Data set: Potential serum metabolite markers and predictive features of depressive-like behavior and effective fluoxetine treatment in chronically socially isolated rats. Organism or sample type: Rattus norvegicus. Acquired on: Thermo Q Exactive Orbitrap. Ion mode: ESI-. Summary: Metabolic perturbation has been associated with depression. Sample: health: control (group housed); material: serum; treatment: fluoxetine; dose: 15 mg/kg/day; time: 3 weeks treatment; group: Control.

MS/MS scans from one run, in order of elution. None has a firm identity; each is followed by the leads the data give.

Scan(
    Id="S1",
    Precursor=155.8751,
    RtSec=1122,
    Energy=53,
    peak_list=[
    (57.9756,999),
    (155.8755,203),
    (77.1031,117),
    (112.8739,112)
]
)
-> Reads as inorganic or metal-containing ion. A better scan would help confirm this.

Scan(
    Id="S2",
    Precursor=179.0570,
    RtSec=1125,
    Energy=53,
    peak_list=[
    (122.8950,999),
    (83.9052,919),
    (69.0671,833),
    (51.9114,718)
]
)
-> Best ion formula, uncertain: C7H7N4O2-. A better scan would help confirm this. Some main peaks are unassigned, so the spectrum may be mixed.

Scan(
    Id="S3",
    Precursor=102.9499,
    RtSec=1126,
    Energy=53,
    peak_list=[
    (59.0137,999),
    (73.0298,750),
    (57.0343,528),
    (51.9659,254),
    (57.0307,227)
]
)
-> Not annotated. The spectrum may be mixed.

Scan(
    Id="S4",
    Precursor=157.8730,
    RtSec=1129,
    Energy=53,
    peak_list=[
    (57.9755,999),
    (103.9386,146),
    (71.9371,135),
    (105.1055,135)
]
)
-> Reads as inorganic or metal-containing ion.

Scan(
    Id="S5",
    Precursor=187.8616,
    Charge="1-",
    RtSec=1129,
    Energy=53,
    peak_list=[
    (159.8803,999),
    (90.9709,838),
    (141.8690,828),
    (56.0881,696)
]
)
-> Reads as inorganic or metal-containing ion.

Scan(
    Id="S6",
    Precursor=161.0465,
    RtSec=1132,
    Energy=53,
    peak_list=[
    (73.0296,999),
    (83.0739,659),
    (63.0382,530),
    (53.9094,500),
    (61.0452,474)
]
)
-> Best ion formula, uncertain: C7H5N4O-. Another ion of the same compound would help confirm this. The spectrum may be mixed.

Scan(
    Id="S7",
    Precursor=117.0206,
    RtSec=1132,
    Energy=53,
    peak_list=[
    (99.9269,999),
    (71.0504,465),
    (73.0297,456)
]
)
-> Best ion formula, uncertain: C5HN4-. Another ion of the same compound would help confirm this. The spectrum may be mixed.

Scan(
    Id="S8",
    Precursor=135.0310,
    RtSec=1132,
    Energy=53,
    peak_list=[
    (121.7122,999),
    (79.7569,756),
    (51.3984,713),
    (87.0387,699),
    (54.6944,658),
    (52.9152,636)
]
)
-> Best ion formula, uncertain: C5H3N4O-. A better scan would help confirm this. The spectrum may be mixed.

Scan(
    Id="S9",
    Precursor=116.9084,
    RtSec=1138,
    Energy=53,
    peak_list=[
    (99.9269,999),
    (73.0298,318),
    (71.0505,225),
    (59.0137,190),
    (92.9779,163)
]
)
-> Unknown. The spectrum may be mixed.

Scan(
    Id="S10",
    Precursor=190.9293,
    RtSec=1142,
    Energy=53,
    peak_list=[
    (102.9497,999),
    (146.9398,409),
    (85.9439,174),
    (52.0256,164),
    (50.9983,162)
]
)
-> Reads as inorganic or metal-containing ion.

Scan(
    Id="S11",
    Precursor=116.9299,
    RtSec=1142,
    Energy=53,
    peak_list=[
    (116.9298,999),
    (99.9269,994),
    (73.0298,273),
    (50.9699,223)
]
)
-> Reads as inorganic or metal-containing ion. The spectrum may be mixed.

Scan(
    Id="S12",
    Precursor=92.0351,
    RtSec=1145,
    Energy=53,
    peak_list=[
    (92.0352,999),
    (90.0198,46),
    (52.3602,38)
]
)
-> Best ion formula, uncertain: C2H6NO3-. A better scan would help confirm this.

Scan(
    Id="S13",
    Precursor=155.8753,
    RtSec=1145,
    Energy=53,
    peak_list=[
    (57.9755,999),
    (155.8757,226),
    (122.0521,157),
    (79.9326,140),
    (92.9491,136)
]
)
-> Reads as inorganic or metal-containing ion.

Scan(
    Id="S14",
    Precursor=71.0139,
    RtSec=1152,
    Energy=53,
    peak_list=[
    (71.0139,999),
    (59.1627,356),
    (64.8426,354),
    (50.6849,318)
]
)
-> Best ion formula, uncertain: C3H3O2-. Another ion of the same compound would help confirm this. Some main peaks are unassigned, so the spectrum may be mixed.

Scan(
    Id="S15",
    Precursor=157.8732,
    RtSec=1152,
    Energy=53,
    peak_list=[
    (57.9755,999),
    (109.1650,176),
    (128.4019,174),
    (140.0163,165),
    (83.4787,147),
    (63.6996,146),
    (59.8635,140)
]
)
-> Reads as inorganic or metal-containing ion. A better scan would help confirm this.

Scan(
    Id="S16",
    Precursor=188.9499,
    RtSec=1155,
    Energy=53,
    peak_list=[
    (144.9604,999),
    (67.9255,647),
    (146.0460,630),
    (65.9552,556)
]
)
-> Reads as inorganic or metal-containing ion.

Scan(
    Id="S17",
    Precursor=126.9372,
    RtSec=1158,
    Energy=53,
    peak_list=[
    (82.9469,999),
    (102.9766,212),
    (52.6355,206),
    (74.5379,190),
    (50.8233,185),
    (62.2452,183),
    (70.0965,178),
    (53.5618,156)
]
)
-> Reads as inorganic or metal-containing ion. A better scan would help confirm this.

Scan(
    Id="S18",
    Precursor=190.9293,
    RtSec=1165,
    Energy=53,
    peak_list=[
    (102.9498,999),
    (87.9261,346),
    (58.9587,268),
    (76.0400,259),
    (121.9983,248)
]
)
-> Reads as inorganic or metal-containing ion.

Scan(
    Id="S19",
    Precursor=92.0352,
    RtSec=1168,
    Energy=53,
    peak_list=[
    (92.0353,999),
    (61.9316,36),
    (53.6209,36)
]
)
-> Ion formula C2H6NO3-; adduct and structure open. A better scan would help confirm this.

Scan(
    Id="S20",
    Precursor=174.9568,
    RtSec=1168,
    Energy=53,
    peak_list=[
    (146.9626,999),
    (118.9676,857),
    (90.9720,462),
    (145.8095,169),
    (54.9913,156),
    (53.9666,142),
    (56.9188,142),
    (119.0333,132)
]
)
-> Likely calcium adduct ion: CaC3H3O6-.

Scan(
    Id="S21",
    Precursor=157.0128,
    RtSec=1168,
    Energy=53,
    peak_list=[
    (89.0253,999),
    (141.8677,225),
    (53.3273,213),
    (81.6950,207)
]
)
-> Best ion formula, uncertain: C5H2N4NaO-. Another ion of the same compound would help confirm this. Some main peaks are unassigned, so the spectrum may be mixed.

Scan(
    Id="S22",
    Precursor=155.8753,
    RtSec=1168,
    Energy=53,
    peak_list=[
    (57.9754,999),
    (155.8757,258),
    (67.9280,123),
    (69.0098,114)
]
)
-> Reads as inorganic or metal-containing ion. A better scan would help confirm this.

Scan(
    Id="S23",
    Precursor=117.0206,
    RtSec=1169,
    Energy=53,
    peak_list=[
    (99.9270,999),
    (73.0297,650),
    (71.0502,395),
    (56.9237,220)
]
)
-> Best ion formula, uncertain: C5HN4-. Another ion of the same compound would help confirm this. The spectrum may be mixed.

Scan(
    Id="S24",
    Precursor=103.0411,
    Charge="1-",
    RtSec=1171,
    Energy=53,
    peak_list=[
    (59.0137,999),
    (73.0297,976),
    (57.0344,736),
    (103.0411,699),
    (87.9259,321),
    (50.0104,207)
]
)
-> Not annotated.

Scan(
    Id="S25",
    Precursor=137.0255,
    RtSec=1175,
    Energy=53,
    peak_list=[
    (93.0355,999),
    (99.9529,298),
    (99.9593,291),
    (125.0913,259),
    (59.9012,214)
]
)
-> Neutral losses: CO2 to 93.0355. The spectrum may be mixed.

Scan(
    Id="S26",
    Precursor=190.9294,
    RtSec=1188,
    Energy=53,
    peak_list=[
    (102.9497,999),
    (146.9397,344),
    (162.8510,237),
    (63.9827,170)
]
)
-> Reads as inorganic or metal-containing ion.

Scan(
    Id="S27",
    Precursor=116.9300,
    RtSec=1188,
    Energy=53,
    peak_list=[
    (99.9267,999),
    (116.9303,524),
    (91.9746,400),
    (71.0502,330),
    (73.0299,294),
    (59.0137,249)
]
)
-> Reads as inorganic or metal-containing ion. A better scan would help confirm this. The spectrum may be mixed.

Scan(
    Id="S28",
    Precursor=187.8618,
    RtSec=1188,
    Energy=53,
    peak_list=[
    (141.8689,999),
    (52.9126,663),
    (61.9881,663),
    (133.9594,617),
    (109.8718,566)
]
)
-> Reads as inorganic or metal-containing ion.

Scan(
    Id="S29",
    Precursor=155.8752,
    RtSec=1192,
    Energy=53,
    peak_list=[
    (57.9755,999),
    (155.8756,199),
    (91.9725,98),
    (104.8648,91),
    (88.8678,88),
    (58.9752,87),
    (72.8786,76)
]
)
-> Reads as inorganic or metal-containing ion.

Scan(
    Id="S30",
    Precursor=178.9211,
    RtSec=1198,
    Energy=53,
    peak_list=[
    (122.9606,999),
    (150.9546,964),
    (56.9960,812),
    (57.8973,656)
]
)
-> Reads as inorganic or metal-containing ion. The spectrum may be mixed.

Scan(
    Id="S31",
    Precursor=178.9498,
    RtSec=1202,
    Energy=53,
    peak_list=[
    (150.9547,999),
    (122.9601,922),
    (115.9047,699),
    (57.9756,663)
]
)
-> Reads as inorganic or metal-containing ion. The spectrum may be mixed.

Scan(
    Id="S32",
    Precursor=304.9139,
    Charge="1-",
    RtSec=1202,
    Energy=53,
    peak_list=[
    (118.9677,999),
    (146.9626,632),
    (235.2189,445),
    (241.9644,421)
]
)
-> Reads as inorganic or metal-containing ion.

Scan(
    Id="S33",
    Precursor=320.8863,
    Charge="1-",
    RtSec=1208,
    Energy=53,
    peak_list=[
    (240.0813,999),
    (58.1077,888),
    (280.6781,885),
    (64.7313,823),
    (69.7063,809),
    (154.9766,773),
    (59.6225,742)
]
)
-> Best ion formula, uncertain: C12H5Cl4S-. A better scan would help confirm this. Some main peaks are unassigned, so the spectrum may be mixed.

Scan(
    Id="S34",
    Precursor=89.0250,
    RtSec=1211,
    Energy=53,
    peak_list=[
    (89.0252,999,"precursor"),
    (71.0139,27,"C3H3O2- loss of H2O"),
    (87.0095,14),
    (72.9933,6,"C2HO3- loss of CH4")
]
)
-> Ion C3H5O3-, likely [M-H]- of C3H6O3; structure open.
Possible structures for C3H6O3 [M-H]- (probability): Lactic acid, CC(O)C(=O)O 0.17; 1,1-dihydroxypropan-2-one, CC(=O)C(O)O 0.08; Dihydroxyacetone, O=C(CO)CO 0.06; prop-2-ene-1,1,2-triol, C=C(O)C(O)O 0.05; 3,3-dihydroxypropanal, O=CCC(O)O 0.04; none of these 0.60
